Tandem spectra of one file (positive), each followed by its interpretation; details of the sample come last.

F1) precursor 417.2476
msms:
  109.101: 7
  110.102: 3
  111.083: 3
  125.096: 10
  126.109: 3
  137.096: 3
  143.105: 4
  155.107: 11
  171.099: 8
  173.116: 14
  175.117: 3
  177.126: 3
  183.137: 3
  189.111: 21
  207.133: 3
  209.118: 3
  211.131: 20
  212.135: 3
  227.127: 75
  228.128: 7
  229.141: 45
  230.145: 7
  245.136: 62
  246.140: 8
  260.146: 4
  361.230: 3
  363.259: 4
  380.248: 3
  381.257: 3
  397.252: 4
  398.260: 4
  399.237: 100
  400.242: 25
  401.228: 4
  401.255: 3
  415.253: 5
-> Best ion formula, uncertain: C21H37O8+. This ion alone may not settle the call. Estimated probability 0.60. It comes off at 289 s.
Peaks:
- 399.237 C21H35O7+ (H2O lost)
- 245.136 C12H21O5+ (C9H16O3 lost)
- 229.141 C12H21O4+ (C9H16O4 lost)
- 227.127 C12H19O4+ (C9H18O4 lost)
- 211.131 C12H19O3+
- 189.111 C9H17O4+
- 173.116 C9H17O3+
- 125.096 C8H13O+
- 109.101 C8H13+

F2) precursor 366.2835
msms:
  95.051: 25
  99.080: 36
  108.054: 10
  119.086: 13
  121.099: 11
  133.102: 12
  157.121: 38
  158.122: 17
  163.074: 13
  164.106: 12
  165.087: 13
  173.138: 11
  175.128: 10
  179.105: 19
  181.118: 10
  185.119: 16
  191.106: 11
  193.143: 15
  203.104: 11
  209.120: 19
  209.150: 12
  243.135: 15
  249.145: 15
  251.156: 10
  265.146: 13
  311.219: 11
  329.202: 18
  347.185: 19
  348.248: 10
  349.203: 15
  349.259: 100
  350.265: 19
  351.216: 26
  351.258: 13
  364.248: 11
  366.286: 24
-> Candidate ion formulas, none certain: C18H40NO6+ (50% of fragment height). If right, neutral C18H36O6, [M+NH4]+. Under C18H40NO6+: assigned ions: 349.259 C18H37O6+, 193.143 C9H21O4+, 191.106 C12H15O2+, 179.105 C11H15O2+, 164.106 C10H14NO+, 163.074 C10H11O2+, 157.121 C9H17O2+, 119.086 C9H11+, 99.080 C6H11O+. It comes off at 286 s.

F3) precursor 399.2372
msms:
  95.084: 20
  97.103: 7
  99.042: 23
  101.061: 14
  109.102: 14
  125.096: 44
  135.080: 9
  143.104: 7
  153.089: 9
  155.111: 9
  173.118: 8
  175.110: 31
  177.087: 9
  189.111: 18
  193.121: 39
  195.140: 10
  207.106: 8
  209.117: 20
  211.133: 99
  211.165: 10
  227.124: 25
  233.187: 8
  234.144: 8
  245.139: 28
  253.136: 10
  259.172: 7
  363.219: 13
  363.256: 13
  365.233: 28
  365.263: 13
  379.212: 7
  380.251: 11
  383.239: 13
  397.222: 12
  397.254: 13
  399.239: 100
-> Best ion formula, uncertain: C21H35O7+. Estimated probability 0.60. It comes off at 287 s.
Peaks:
- 399.239 precursor
- 245.139 C12H21O5+ (C9H14O2 lost)
- 233.187 C16H25O+ (C5H10O6 lost)
- 211.133 C12H19O3+ (C9H16O4 lost)
- 209.117 C12H17O3+ (C9H18O4 lost)
- 193.121 C12H17O2+
- 189.111 C9H17O4+
- 175.110 C12H15O+
- 153.089 C9H13O2+
- 135.080 C9H11O+
- 125.096 C8H13O+

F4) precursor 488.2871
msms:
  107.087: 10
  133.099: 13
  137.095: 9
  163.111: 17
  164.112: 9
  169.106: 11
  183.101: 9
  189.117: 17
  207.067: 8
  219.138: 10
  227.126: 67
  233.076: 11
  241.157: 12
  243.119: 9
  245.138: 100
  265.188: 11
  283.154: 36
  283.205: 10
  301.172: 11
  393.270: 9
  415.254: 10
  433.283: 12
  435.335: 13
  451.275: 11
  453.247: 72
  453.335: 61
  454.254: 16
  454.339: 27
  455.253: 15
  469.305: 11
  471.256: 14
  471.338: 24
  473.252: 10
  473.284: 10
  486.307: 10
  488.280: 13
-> Mass differences fit NH3 to 471.256, H2O + NH3 to 453.247. It comes off at 295 s.

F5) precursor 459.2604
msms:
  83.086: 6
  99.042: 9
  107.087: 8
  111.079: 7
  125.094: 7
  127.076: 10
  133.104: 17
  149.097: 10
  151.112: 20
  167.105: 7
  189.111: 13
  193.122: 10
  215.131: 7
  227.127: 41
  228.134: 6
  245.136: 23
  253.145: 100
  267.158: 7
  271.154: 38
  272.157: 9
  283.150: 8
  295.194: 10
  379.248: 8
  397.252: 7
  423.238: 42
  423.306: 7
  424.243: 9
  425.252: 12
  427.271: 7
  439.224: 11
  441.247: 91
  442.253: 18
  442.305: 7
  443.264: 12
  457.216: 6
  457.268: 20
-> Mass differences fit H2O to 441.247, 2 H2O to 423.238. Fragments with one fitting formula: 151.112 C10H15O+, 83.086 C6H11+. Candidate ion formulas, none certain: C24H35N4O5+ (80% of fragment height); C24H43O4S2+ (81% of fragment height). It comes off at 296 s.

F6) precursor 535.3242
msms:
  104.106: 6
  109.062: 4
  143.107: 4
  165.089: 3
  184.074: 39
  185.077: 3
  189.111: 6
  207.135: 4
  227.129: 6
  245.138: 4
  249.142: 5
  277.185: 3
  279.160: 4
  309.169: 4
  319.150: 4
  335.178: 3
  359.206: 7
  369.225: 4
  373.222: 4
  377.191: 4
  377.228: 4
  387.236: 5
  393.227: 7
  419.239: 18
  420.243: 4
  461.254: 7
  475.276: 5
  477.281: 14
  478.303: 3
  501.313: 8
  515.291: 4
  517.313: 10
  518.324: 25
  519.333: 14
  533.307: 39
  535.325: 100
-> Mass differences fit H2O to 517.313. Fragments with one fitting formula: 104.106 C5H14NO+. Possible markers: 104.106 (choline). It comes off at 294 s.

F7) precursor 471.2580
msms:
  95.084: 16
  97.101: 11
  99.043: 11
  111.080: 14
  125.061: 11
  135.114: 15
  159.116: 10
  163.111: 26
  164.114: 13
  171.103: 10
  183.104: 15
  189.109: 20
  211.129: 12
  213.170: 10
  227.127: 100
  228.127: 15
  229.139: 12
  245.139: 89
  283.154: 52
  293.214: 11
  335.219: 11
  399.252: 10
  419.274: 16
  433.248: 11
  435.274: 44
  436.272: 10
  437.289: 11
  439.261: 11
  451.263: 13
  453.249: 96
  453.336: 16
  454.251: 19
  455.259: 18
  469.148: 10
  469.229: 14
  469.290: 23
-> Fragments with one fitting formula: 159.116 C12H15+, 97.101 C7H13+. It comes off at 295 s.

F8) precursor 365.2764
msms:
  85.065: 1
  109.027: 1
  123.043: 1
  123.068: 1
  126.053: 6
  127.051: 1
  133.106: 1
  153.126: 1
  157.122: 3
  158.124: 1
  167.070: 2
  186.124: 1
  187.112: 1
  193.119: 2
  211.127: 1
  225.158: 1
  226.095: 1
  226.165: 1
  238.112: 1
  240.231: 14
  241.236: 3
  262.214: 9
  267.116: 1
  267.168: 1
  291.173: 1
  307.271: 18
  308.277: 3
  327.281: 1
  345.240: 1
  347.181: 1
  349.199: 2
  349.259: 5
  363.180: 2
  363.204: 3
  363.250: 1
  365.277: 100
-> [M+Na]+ of C19H38N2O3; a weak lead is Lauramidopropyl betaine, CCCCCCCCCCCC(=O)NCCC[N+](C)(C)CC(=O)[O-] or something close to it. Likely class: Carboxylic acids and derivatives. Estimated probability 0.61. It comes off at 289 s.
Peaks:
- 365.277 precursor
- 267.168 C12H24N2NaO3+ (C7H14 lost)
- 240.231 C15H30NO+ (C4H8NNaO2 lost)
- 193.119 C10H18NaO2+ (C9H20N2O lost)
- 167.070 C9H11O3+ (C10H27N2Na lost)
- 157.122 C9H17O2+
- 153.126 C10H17O+
- 126.053 C6H8NO2+
- 123.043 C7H7O2+
- 109.027 C6H5O2+
- 85.065 C5H9O+
Possible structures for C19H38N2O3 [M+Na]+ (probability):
- Lauramidopropyl betaine, CCCCCCCCCCCC(=O)NCCC[N+](C)(C)CC(=O)[O-]: 0.61
- other: 0.39

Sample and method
Species named by the depositors: Homo sapiens
Mass spectrometer: maXis
Preparation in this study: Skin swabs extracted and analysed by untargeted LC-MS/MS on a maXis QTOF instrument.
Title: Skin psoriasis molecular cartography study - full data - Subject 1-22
